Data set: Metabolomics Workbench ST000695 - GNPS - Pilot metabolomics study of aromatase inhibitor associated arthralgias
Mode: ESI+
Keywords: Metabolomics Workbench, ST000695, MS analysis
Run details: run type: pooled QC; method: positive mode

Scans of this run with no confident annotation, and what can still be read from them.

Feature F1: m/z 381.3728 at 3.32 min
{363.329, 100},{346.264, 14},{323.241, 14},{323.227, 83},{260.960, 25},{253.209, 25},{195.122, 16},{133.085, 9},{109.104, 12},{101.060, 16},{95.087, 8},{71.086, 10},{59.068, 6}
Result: Small ions: 95.087 C7H11+, 71.086 C5H11+. No formula scored well. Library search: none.

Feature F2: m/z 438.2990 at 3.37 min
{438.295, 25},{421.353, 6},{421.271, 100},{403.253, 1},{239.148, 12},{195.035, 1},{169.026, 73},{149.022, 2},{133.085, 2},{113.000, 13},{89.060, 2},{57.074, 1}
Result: Tentative formulas, best first: C21H45NO6P+, score 0.33. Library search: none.

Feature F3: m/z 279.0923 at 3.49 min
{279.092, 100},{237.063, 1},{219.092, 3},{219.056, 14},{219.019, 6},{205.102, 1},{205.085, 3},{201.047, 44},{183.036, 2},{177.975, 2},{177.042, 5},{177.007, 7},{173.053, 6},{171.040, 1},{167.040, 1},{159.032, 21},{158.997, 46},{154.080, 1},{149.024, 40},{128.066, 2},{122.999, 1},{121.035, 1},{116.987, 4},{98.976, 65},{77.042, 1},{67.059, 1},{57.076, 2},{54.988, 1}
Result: The ion is C18H16OP+. Some main peaks are unassigned, so the spectrum may be mixed.

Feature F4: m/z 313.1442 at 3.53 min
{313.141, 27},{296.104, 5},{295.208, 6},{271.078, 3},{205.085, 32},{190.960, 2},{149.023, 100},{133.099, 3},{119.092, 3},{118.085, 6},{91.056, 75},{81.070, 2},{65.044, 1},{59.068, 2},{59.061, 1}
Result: Tentative composition C19H21O4+. A better scan would help confirm this.

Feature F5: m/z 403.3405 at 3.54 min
{385.333, 100} <C23H45O4+>,{361.227, 15},{342.942, 8},{329.156, 13},{273.097, 13},{259.154, 5},{244.189, 12},{228.194, 11},{217.031, 5},{213.082, 5},{185.077, 14},{175.143, 11},{173.133, 13} <C13H17+>,{163.151, 7},{157.013, 8},{147.117, 5} <C11H15+>,{138.999, 9},{133.105, 4},{129.016, 5},{119.092, 4},{109.101, 5} <C8H13+>,{101.061, 4} <C5H9O2+>,{95.087, 4} <C7H11+>,{83.089, 4},{83.050, 4},{81.072, 5},{71.088, 5},{59.063, 4}
Result: Tentative composition C23H47O5+.
Chance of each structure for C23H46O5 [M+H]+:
- [2-hydroxy-3-(2-hydroxyethoxy)propyl] octadecanoate, CCCCCCCCCCCCCCCCCC(=O)OCC(O)COCCO: 0.08
- [3-hydroxy-2,2-bis(hydroxymethyl)propyl] octadecanoate, CCCCCCCCCCCCCCCCCC(=O)OCC(CO)(CO)CO: 0.08
- 1,2,3-trihydroxypropyl icosanoate, CCCCCCCCCCCCCCCCCCCC(=O)OC(O)C(O)CO: 0.05
- none of these: 0.79

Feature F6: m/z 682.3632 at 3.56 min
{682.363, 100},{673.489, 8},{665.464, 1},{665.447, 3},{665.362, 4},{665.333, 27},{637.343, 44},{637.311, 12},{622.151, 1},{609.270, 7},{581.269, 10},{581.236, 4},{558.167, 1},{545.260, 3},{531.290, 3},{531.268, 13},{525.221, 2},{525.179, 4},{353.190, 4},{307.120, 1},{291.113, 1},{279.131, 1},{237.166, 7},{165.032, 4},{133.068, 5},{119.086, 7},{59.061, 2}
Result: Losses from the precursor: CH3NO to 637.343, C2H7N to 637.311. Small ions: 119.086 C9H11+, 59.061 C2H7N2+. Tentative formulas, best first: C32H52N5O11+, score 0.17. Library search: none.

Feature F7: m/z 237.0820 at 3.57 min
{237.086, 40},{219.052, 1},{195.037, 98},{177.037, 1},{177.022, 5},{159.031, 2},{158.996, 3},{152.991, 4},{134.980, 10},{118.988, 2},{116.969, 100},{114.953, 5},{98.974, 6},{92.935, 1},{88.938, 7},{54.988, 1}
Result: Likely calcium adduct ion: CaC8H21O3S+.

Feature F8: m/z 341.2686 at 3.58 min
{341.265, 31},{324.224, 3},{323.233, 3},{296.291, 10},{267.270, 13} <C18H35O+>,{265.058, 3},{247.057, 2},{229.143, 29} <C12H21O4+>,{229.046, 2},{167.081, 2},{165.070, 2},{158.905, 1},{152.061, 3},{123.119, 4},{117.019, 88} <C4H5O4+>,{109.099, 2},{99.009, 100} <C4H3O3+>,{95.091, 3},{77.038, 1},{71.088, 8},{71.016, 3},{59.062, 5},{57.073, 8}
Result: Likely Bis(2-ethylhexyl), CCCCC(CC)COC(=O)C=CC(=O)OCC(CC)CCCC (C20H36O4, [M+H]+). Class: Fatty Acyls.
Chance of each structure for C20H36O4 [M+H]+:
- Bis(2-ethylhexyl), CCCCC(CC)COC(=O)C=CC(=O)OCC(CC)CCCC: 0.79
- none of these: 0.21

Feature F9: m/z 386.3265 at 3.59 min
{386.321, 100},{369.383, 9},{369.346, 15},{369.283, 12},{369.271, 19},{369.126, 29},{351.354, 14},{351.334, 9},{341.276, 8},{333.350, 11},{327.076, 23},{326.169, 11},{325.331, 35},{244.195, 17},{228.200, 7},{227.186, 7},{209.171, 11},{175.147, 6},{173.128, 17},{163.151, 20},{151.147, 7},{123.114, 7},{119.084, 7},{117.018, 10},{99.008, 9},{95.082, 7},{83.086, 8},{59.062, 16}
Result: Small ions: 99.008 C4H3O3+, 83.086 C6H11+. No formula scored well. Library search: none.

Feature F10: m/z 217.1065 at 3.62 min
{217.108, 100} <precursor>,{199.095, 6},{175.986, 26},{173.082, 38} <C8H13O4+>,{158.014, 7},{157.974, 12},{157.016, 3},{155.071, 37} <C8H11O3+>,{134.955, 2},{133.976, 7},{130.907, 2},{129.056, 4},{127.074, 5},{116.947, 6},{115.967, 2},{115.962, 4},{113.061, 1},{111.117, 1},{111.045, 15} <C6H7O2+>,{101.058, 5},{99.046, 1},{98.978, 11},{89.060, 4} <C4H9O2+>,{83.049, 8} <C5H7O+>,{79.055, 1},{74.936, 2},{59.063, 2},{55.059, 6}
Result: [M+H]+ of C10H16O5; best candidate, uncertain: Lactone G (AA-DEG), O=C1CCCCC(=O)OCCOCCO1.
Chance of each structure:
- Lactone G (AA-DEG), O=C1CCCCC(=O)OCCOCCO1 as [M+H]+: 0.68
- bis(2-hydroxyethyl) hexanedioate, O=C(CCCCC(=O)OCCO)OCCO as [M+H-H2O]+: 0.07
- none of these: 0.25

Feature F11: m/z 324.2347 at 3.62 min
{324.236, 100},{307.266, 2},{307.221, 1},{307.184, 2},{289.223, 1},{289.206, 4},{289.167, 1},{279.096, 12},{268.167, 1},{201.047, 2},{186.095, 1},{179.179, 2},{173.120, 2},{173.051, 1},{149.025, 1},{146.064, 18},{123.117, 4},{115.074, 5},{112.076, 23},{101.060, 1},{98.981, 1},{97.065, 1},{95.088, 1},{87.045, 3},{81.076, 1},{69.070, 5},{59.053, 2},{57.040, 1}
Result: Small ions: 123.117 C9H15+, 87.045 C4H7O2+, 69.070 C5H9+. No formula scored well. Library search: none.

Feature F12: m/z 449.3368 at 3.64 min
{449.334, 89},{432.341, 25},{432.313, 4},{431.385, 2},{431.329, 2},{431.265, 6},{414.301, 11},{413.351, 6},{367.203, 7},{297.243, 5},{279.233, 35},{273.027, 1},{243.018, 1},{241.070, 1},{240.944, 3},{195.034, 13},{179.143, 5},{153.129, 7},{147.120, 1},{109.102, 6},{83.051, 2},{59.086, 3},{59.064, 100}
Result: Losses from the precursor: H2O + NH3 to 414.301. Small ions: 153.129 C10H17O+, 109.102 C8H13+. No formula scored well. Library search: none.

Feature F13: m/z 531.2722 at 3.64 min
{531.274, 100} <precursor>,{489.182, 1},{471.301, 1},{454.374, 1},{411.178, 6},{397.201, 9} <C24H29O5+>,{307.120, 3} <C16H19O6+>,{263.127, 2} <C15H19O4+>,{261.120, 1},{243.104, 4} <C15H15O3+>,{235.151, 4},{199.105, 1},{171.117, 1},{157.107, 1},{135.081, 2} <C9H11O+>,{133.064, 11} <C9H9O+>,{119.086, 40} <C9H11+>,{117.072, 1},{111.045, 1}
Result: Tentative composition C33H39O6+. This ion alone may not settle the call.

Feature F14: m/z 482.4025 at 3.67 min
{482.404, 100} <precursor>,{465.437, 5},{465.381, 29} <C25H53O7+>,{465.135, 4},{447.416, 3},{447.389, 8},{429.376, 3},{422.178, 3},{383.330, 3},{331.232, 2},{307.316, 2},{299.086, 3},{283.175, 40} <C12H27O7+>,{239.153, 1},{195.130, 3},{195.032, 6},{177.113, 3},{149.025, 1},{141.096, 1},{133.084, 13},{125.092, 1},{101.068, 1},{101.061, 4} <C5H9O2+>,{100.113, 1},{89.062, 6}
Result: Likely formula C25H52O7 ([M+NH4]+, ion C25H56NO7+). A better scan would help confirm this.
Chance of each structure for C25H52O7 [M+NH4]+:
- CCCCCCCCCCCCCOCCOCCOCCOCCOCCOCCO: 0.21
- CCCCCCCCCCCC(C)OCCOCCOCCOCCOCCOCCO (in silico): 0.07
- none of these: 0.72

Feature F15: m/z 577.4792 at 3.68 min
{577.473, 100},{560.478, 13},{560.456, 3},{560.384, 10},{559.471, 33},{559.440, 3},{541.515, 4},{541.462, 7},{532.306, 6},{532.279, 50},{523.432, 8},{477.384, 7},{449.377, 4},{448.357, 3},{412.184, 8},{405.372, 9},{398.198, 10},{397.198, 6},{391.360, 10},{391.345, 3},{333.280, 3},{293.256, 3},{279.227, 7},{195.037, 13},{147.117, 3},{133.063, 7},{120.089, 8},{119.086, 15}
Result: Losses from the precursor: H2O to 559.471, 2 H2O to 541.462. Small ions: 147.117 C11H15+, 119.086 C9H11+. No formula scored well. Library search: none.

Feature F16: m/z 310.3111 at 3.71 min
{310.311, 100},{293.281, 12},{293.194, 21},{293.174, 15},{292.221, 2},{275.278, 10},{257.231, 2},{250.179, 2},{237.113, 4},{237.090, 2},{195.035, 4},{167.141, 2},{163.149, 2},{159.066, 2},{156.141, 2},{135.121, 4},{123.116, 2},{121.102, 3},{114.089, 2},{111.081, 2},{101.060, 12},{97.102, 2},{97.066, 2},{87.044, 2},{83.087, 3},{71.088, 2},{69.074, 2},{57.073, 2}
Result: Tentative composition C20H40NO+. A better scan would help confirm this.

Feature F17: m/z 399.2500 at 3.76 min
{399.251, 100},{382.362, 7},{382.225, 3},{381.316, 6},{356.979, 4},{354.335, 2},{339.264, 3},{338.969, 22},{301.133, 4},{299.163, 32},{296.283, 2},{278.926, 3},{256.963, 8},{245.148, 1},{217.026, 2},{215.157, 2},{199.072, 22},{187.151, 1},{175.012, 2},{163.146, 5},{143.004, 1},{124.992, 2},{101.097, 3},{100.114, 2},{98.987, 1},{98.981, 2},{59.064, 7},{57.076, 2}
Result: [M+H]+ of C18H39O7P: Tri(butoxyethyl)phosphate, CCCCOCCOP(=O)(OCCOCCCC)OCCOCCCC, or an isomer much like it.

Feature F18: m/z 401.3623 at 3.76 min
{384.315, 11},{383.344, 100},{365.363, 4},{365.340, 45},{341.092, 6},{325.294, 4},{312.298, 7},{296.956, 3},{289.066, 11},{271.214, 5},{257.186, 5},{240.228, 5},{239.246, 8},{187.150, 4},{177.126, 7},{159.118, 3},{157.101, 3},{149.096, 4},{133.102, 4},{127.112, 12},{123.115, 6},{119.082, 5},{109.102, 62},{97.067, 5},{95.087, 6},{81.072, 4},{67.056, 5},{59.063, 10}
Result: The ion is C24H49O4+. A better scan would help confirm this.

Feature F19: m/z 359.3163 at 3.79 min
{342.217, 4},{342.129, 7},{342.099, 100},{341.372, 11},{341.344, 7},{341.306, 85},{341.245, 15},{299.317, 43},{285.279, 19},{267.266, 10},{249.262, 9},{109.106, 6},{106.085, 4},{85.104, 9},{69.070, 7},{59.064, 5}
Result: Tentative composition C21H43O4+. A better scan would help confirm this.
